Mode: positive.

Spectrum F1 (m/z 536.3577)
strong (>30%): 104.1074 [C5H14NO+] 536.3580 [C30H50NO7+ (precursor)]
medium (5-30%): 93.0705 [C7H9+] 132.1020 [C6H14NO2+] 139.0157 178.1071 [C7H16NO4+] 336.2620
weak (<5%): 79.0547 81.0706 86.0968 [C5H12N+] 95.0496 95.0860 105.0704 107.0859 109.1019 119.0857 121.1013 [C9H13+] 131.0857 133.1016 135.0806 145.1008 147.1172
Which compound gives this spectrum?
[M+H]+ of C30H49NO7; probably LDGCC 20:5, CCC=CCC=CCC=CCC=CCC=CCCCC(=O)OCC(O)COC(OCC[N+](C)(C)C)C(=O)[O-] or a near isomer. Confidence 0.76. Elutes at 588 s.
Chance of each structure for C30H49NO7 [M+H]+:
LDGCC 20:5, CCC=CCC=CCC=CCC=CCC=CCCCC(=O)OCC(O)COC(OCC[N+](C)(C)C)C(=O)[O-]: 0.23
none of these: 0.77

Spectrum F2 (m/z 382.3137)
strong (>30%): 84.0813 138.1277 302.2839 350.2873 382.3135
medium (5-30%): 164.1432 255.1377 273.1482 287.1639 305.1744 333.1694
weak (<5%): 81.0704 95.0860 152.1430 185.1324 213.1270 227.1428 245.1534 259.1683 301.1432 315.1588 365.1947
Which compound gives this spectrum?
Small ions: 138.1277 C9H16N+, 84.0813 C5H10N+. Often a marker: 84.0813 (lysine or pipecolate immonium); isomers are possible. Elutes at 590 s.

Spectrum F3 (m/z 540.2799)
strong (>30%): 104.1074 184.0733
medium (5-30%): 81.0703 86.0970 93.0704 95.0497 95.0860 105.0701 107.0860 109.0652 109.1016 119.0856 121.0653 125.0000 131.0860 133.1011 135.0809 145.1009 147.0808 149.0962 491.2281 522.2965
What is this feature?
Ranked ion formulas (unconfirmed): C27H42NO10+ 0.87. Assuming C27H42NO10+: assigned ions: 491.2281 C26H35O9+, 149.0962 C10H13O+, 147.0808 C10H11O+, 145.1009 C11H13+, 135.0809 C9H11O+, 133.1011 C10H13+, 131.0860 C10H11+, 121.0653 C8H9O+, 119.0856 C9H11+, 109.1016 C8H13+, 109.0652 C7H9O+, 107.0860 C8H11+, 105.0701 C8H9+, 95.0860 C7H11+, 95.0497 C6H7O+, 93.0704 C7H9+, 81.0703 C6H9+. Elutes at 586 s.

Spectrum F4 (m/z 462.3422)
strong (>30%): 104.1073 [C5H14NO+] 462.3423 [C24H48NO7+ (precursor)]
medium (5-30%): 132.1019 [C6H14NO2+]
weak (<5%): 81.0704 [C6H9+] 86.0970 [C5H12N+] 93.0702 95.0859 [C7H11+] 105.0704 107.0858 109.1014 119.0858 121.1016 133.1009 145.1010 157.1012 173.0963 334.3101 337.2734 339.1562 367.1904 395.1825 413.1940
What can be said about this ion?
Tentatively LDGCC 14:0, CCCCCCCCCCCCCC(=O)OCC(O)COC(OCC[N+](C)(C)C)C(=O)[O-] or a related isomer (C24H47NO7, [M+H]+). Confidence 0.64. Elutes at 593 s.
Chance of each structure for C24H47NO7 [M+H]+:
LDGCC 14:0, CCCCCCCCCCCCCC(=O)OCC(O)COC(OCC[N+](C)(C)C)C(=O)[O-]: 0.43
none of these: 0.57

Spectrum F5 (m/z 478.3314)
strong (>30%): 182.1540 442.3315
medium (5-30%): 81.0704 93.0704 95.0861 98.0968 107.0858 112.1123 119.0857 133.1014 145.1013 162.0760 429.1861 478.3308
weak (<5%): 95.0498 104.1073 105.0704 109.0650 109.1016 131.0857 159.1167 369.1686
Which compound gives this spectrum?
Ranked ion formulas (unconfirmed): C31H44NO3+ 0.72. Assuming C31H44NO3+: fragment formulas: 182.1540 C11H20NO+, 159.1167 C12H15+, 145.1013 C11H13+, 133.1014 C10H13+, 131.0857 C10H11+, 119.0857 C9H11+, 112.1123 C7H14N+, 109.1016 C8H13+, 109.0650 C7H9O+, 107.0858 C8H11+, 105.0704 C8H9+, 104.1073 C5H14NO+, 98.0968 C6H12N+, 95.0861 C7H11+, 95.0498 C6H7O+, 93.0704 C7H9+, 81.0704 C6H9+. Elutes at 583 s.

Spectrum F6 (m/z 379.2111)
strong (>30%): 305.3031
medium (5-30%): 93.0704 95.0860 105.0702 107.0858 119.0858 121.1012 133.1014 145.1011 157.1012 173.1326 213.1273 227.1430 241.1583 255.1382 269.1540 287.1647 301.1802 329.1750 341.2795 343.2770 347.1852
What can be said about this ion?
Best ion formula, uncertain: C21H31O6+. Some main peaks are unassigned, so the spectrum may be mixed. Elutes at 594 s.

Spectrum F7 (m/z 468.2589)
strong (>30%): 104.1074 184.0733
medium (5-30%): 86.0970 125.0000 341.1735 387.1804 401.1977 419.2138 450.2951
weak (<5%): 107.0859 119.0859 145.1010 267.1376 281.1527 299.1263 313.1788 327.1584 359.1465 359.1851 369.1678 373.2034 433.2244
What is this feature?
Small ions: 104.1074 C5H14NO+, 86.0970 C5H12N+. Often a marker: 104.1074 (choline); isomers are possible. Elutes at 578 s.

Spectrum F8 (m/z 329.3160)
strong (>30%): 268.2633 [C17H34NO+]
medium (5-30%): 269.1537
weak (<5%): 81.0706 93.0703 95.0860 105.0702 107.0858 145.1010 152.1432 [C10H18N+] 153.1465 157.1014 159.1169 187.1119 205.1223 209.1333 210.1209 237.1277 255.1380 269.1197 283.1689 297.1484 311.1639
Identity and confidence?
Tentatively N,N-dimethyl-3-(tetradecanoylamino)propan-1-amine oxide, CCCCCCCCCCCCCC(=O)NCCC[N+](C)(C)[O-] or a related isomer (C19H40N2O2, [M+H]+). Confidence 0.60. Elutes at 582 s.
Chance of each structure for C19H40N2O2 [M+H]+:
N,N-dimethyl-3-(tetradecanoylamino)propan-1-amine oxide, CCCCCCCCCCCCCC(=O)NCCC[N+](C)(C)[O-]: 0.60
none of these: 0.40

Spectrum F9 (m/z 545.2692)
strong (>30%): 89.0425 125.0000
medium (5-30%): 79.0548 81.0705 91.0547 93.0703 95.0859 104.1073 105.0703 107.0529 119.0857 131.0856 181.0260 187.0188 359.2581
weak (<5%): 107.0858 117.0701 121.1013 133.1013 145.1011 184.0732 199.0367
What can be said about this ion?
Ranked ion formulas (unconfirmed): C27H46O7PS+ 0.12. Small ions: 131.0856 C10H11+, 119.0857 C9H11+, 105.0703 C8H9+, 104.1073 C5H14NO+, 95.0859 C7H11+, 93.0703 C7H9+, 91.0547 C7H7+, 81.0705 C6H9+, 79.0548 C6H7+. Elutes at 586 s.

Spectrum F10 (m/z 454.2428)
strong (>30%): 93.0704 [C7H9+] 107.0858 [C8H11+] 119.0857 [C9H11+] 133.1012 [C10H13+] 168.0786 [C9H12O3+•] 225.1279 [C16H17O+] 253.1229 267.1379 271.1331 285.1484 299.1639 313.1430 317.1745 [C19H25O4+] 327.1585 345.1695 [C20H25O5+] 355.1537 359.1851 [C21H27O5+] 373.1642 377.1962 [C21H29O6+] 387.1797 405.1937 419.2058
What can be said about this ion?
The ion is C23H36NO8+. Confidence 1.00. Elutes at 581 s.

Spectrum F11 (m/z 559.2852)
strong (>30%): 139.0155 [C3H8O4P+] 201.0345
medium (5-30%): 79.0547 [C6H7+] 81.0705 [C6H9+] 91.0546 [C7H7+] 93.0702 [C7H9+] 95.0496 [C6H7O+] 95.0859 [C7H11+] 98.9846 [H4O4P+] 105.0701 [C8H9+] 107.0858 [C8H11+] 109.0650 [C7H9O+] 109.1012 [C8H13+] 119.0856 [C9H11+] 121.1011 [C9H13+] 131.0856 [C10H11+] 133.1009 [C10H13+] 135.0808 [C9H11O+] 145.1010 [C11H13+] 147.1169 [C11H15+] 159.1167 [C12H15+] 359.2576
What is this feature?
Best ion formula, uncertain: C28H48O7PS+. Confidence 0.85. Elutes at 582 s.

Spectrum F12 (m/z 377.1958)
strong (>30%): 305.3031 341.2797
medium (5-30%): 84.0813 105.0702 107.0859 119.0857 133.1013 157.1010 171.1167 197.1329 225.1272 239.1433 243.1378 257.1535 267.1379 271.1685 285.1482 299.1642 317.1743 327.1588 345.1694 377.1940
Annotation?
Best ion formula, uncertain: C21H29O6+. Some main peaks are unassigned, so the spectrum may be mixed. Elutes at 595 s.

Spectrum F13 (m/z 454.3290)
strong (>30%): 104.1073 [C5H14NO+]
medium (5-30%): 86.0969 [C5H12N+] 93.0703 [C7H9+] 105.0700 [C8H9+] 107.0856 [C8H11+] 119.0858 [C9H11+] 124.9999 [C2H6O4P+] 133.1013 [C10H13+] 145.1009 [C11H13+] 184.0731 [C5H15NO4P+] 253.1226 267.1385 271.1331 285.1483 313.1432 327.1595 331.1533 345.1697 359.1846 373.1624 405.1895 454.3279 [C22H49NO6P+ (precursor)]
Identity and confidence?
Likely the lipid LPC O-14:0 (C22H48NO6P, [M+H]+). A better scan would help confirm this. Confidence 0.74. Elutes at 592 s.

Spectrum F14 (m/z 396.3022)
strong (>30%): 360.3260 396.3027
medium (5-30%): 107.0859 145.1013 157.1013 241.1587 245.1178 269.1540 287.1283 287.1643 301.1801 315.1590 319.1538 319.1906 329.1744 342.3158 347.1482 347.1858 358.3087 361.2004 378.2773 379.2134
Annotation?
Neutral losses: HCl to 360.3260. Small ions: 157.1013 C12H13+, 145.1013 C11H13+, 107.0859 C8H11+. Elutes at 587 s.

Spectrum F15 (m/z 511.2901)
strong (>30%): 139.0155 201.0346 311.2582 [C19H35O3+]
medium (5-30%): 81.0705 [C6H9+] 91.0548 [C7H7+] 93.0704 [C7H9+] 95.0497 [C6H7O+] 95.0861 [C7H11+] 98.9847 105.0704 [C8H9+] 107.0859 [C8H11+] 109.1016 [C8H13+] 119.0860 [C9H11+] 121.1013 [C9H13+] 131.0852 [C10H11+] 133.1012 [C10H13+] 135.0806 [C9H11O+] 135.1166 [C10H15+] 147.0805 [C10H11O+] 151.0748 [C9H11O2+] 159.1172 [C12H15+] 161.0963 [C11H13O+]
Identity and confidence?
Best ion formula, uncertain: C27H43O9+. This ion alone may not settle the call. Confidence 0.82. Elutes at 585 s.

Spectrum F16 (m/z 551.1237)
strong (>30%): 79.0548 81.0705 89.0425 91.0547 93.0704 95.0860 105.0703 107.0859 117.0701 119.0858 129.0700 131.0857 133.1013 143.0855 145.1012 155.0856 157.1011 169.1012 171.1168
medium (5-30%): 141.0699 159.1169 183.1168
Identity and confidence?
Ranked ion formulas (unconfirmed): C21H27O17+ 0.90; C34H19N2O6+ 0.08. Assuming C21H27O17+: fragments: 183.1168 C14H15+, 171.1168 C13H15+, 169.1012 C13H13+, 159.1169 C12H15+, 157.1011 C12H13+, 155.0856 C12H11+, 145.1012 C11H13+, 143.0855 C11H11+, 141.0699 C11H9+, 133.1013 C10H13+, 131.0857 C10H11+, 129.0700 C10H9+, 119.0858 C9H11+, 117.0701 C9H9+, 107.0859 C8H11+, 105.0703 C8H9+, 95.0860 C7H11+, 93.0704 C7H9+, 91.0547 C7H7+, 81.0705 C6H9+, 79.0548 C6H7+. Elutes at 589 s.

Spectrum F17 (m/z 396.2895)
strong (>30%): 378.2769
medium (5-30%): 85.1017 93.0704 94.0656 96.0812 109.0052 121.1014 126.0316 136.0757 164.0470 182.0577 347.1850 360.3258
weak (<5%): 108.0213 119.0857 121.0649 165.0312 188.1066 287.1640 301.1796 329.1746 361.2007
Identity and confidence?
The ion is C26H38NO2+. A better scan would help confirm this. Elutes at 584 s.

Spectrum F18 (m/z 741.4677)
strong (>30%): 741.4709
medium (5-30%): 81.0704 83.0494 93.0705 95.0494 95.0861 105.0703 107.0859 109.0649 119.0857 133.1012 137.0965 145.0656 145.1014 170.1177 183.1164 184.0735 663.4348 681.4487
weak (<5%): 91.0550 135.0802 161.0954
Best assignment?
Ranked ion formulas (unconfirmed): C42H65N2O9+ 0.21. Neutral losses: C2H4O2 to 681.4487. Small ions: 170.1177 C9H16NO2+, 145.1014 C11H13+, 137.0965 C9H13O+, 133.1012 C10H13+, 119.0857 C9H11+, 109.0649 C7H9O+, 107.0859 C8H11+, 105.0703 C8H9+, 95.0861 C7H11+, 95.0494 C6H7O+, 93.0705 C7H9+, 83.0494 C5H7O+, 81.0704 C6H9+. Elutes at 584 s.

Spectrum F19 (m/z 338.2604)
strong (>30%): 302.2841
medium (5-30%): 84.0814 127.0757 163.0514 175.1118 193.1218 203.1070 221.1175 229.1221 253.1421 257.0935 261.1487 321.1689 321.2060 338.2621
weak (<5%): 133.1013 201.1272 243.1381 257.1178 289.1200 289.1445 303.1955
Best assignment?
Neutral losses: HCl to 302.2841. Small ions: 127.0757 C7H11O2+, 84.0814 C5H10N+. Often a marker: 84.0814 (lysine or pipecolate immonium); isomers are possible. Elutes at 583 s.

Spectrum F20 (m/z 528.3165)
strong (>30%): 81.0704 [C6H9+] 91.0547 [C7H7+] 93.0704 [C7H9+] 95.0859 [C7H11+] 105.0702 [C8H9+] 119.0857 [C9H11+] 121.1013 [C9H13+] 131.0856 [C10H11+] 133.1012 [C10H13+] 145.1011 [C11H13+] 159.1168 [C12H15+] 169.1010 [C13H13+] 173.1324 [C13H17+] 213.1637 [C16H21+] 215.1793 [C16H23+] 229.1949 [C17H25+] 239.1794 [C18H23+] 257.1899 [C18H25O+]
medium (5-30%): 107.0859 [C8H11+] 117.0701 [C9H9+] 147.1168 [C11H15+] 161.1324 [C12H17+]
What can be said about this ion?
Best ion formula, uncertain: C27H46NO9+. Confidence 0.60. Elutes at 585 s.

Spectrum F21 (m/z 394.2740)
strong (>30%): 394.2742 [C26H36NO2+ (precursor)]
medium (5-30%): 100.0761 [C5H10NO+] 121.0649 [C8H9O+] 131.0857 [C10H11+] 173.1325 [C13H17+] 190.1225 [C12H16NO+] 285.1481 299.1640 317.1744 327.1587 345.1693 358.3102 359.1845 377.1951
weak (<5%): 93.0703 [C7H9+] 191.1302 [C12H17NO+•] 225.1274 [C16H17O+] 239.1431 [C17H19O+] 244.1693 [C16H22NO+] 257.1537 [C17H21O2+] 267.1376 [C18H19O2+] 317.1378
Best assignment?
Best ion formula, uncertain: C26H36NO2+. This ion alone may not settle the call. Confidence 0.56. Elutes at 578 s.

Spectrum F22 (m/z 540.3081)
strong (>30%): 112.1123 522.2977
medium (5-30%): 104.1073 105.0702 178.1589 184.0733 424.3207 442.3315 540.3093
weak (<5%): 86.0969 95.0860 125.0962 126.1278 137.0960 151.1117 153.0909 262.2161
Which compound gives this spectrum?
Ranked ion formulas (unconfirmed): C29H47ClNO6+ 0.16; C33H43NNaO4+ 0.12. Small ions: 112.1123 C7H14N+, 105.0702 C8H9+, 104.1073 C5H14NO+. Elutes at 590 s.

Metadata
Source given for the study: environmental samples
Acquired on: Q Exactive
Setting: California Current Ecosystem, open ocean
Extract: solid-phase extraction, PPL cartridge
Material: seawater dissolved organic matter
Study: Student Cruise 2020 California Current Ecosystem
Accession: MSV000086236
